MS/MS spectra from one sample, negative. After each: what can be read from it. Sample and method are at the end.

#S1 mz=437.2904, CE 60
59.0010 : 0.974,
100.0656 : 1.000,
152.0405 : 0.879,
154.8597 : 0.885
Ion formula probably C25H41O6-. Some main peaks are unassigned, so the spectrum may be mixed. Retention 7.3 min.

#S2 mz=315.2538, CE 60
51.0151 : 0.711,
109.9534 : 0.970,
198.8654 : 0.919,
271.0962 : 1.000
The ion is C18H35O4-. Some main peaks are unassigned, so the spectrum may be mixed. Retention 7.3 min.

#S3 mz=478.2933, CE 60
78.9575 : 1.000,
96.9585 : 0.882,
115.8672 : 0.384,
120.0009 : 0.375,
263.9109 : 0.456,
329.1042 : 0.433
Ion formula probably C23H45NO7P-. Some main peaks are unassigned, so the spectrum may be mixed. Retention 7.8 min.

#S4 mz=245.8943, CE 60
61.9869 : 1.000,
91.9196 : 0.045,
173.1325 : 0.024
Likely inorganic or metal-containing ion. Retention 7.4 min.

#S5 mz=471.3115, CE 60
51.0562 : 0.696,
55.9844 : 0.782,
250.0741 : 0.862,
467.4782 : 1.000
Ion formula probably C29H43O5-. Some main peaks are unassigned, so the spectrum may be mixed. Retention 7.3 min.

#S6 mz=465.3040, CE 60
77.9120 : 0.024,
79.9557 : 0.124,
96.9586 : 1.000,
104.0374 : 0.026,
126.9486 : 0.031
The ion is C27H45O4S-. Some main peaks are unassigned, so the spectrum may be mixed. Retention 8.1 min.

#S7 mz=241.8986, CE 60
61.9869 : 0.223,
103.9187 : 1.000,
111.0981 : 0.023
Likely inorganic or metal-containing ion. Retention 7.8 min.

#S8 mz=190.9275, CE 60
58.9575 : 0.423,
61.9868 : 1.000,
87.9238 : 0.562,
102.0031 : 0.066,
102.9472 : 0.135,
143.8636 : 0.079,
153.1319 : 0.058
Likely inorganic or metal-containing ion. Retention 7.6 min.

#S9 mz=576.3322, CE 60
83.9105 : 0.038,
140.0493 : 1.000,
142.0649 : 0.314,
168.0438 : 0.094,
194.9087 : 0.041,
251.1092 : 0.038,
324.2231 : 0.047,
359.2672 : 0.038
Ranked ion formulas (unconfirmed): C28H51NO9P- 0.19. Retention 8.0 min.

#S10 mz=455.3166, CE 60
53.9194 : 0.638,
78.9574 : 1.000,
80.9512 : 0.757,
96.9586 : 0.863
Ion formula probably C29H43O4-. Some main peaks are unassigned, so the spectrum may be mixed. Retention 7.6 min.

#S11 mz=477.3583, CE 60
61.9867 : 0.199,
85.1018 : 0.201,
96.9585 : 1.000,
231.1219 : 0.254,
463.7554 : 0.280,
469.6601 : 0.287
Ion formula probably C29H49O5-. Some main peaks are unassigned, so the spectrum may be mixed. Retention 7.9 min.

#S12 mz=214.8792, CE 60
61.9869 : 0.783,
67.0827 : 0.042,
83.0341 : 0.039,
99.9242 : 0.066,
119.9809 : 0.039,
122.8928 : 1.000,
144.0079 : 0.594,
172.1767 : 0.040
Likely inorganic or metal-containing ion. This scan alone may not settle the call. Retention 8.1 min.

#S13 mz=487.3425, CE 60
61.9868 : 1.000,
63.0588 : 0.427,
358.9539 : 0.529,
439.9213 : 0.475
Ion formula probably C30H47O5-. Some main peaks are unassigned, so the spectrum may be mixed. Retention 6.9 min.

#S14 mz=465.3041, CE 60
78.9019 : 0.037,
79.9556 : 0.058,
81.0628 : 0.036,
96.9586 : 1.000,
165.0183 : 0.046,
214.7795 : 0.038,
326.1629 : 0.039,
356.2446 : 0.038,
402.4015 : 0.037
The ion is C27H45O4S-. Some main peaks are unassigned, so the spectrum may be mixed. Retention 7.8 min.

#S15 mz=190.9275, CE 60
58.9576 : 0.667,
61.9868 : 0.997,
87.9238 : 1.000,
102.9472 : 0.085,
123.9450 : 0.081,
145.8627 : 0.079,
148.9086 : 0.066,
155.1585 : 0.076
Likely inorganic or metal-containing ion. Retention 8.0 min.

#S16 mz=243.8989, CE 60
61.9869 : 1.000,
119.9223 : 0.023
Likely inorganic or metal-containing ion. This scan alone may not settle the call. Retention 8.0 min.

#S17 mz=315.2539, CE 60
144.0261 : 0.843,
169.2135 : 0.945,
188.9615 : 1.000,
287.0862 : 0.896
The ion is C18H35O4-. Some main peaks are unassigned, so the spectrum may be mixed. Retention 7.5 min.

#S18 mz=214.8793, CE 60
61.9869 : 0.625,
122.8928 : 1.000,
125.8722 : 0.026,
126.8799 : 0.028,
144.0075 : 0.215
Likely inorganic or metal-containing ion. This scan alone may not settle the call. Retention 7.8 min.

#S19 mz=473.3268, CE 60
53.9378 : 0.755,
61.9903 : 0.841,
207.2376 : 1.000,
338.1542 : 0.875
Ion formula probably C29H45O5-. Some main peaks are unassigned, so the spectrum may be mixed. Retention 7.7 min.

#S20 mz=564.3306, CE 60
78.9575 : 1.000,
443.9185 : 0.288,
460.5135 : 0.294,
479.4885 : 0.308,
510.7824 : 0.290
Ion formula probably C27H51NO9P-. Some main peaks are unassigned, so the spectrum may be mixed. Retention 7.0 min.

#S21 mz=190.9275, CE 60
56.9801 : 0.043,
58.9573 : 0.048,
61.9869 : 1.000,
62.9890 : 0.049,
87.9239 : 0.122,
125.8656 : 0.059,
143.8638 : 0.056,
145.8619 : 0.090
Likely inorganic or metal-containing ion. Retention 7.1 min.

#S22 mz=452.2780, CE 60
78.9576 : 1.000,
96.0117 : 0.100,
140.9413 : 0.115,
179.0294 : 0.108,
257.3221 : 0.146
Ion formula probably C21H43NO7P-. Retention 7.8 min.

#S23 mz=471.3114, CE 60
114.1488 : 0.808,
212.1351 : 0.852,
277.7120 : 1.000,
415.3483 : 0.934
Ion formula probably C29H43O5-. Some main peaks are unassigned, so the spectrum may be mixed. Retention 7.1 min.

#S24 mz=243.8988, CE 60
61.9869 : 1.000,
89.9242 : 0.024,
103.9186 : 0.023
Likely inorganic or metal-containing ion. This scan alone may not settle the call. Retention 7.6 min.

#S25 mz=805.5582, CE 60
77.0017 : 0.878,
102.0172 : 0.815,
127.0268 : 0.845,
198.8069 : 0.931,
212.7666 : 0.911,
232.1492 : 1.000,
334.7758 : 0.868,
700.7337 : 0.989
Ion formula probably C48H78NaO8-. This ion alone may not settle the call. Some main peaks are unassigned, so the spectrum may be mixed. Retention 7.3 min.

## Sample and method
Organism: Rattus norvegicus
Acquired on: Thermo Q Exactive Orbitrap
Preparation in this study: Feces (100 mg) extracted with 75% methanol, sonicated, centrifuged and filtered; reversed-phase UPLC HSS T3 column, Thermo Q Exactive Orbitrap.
Material: feces
Health: CCl4-induced liver fibrosis
Dose: 0.315 g/kg body weight
Time: 2 weeks
Treatment: Rhododendron molle extract
Title: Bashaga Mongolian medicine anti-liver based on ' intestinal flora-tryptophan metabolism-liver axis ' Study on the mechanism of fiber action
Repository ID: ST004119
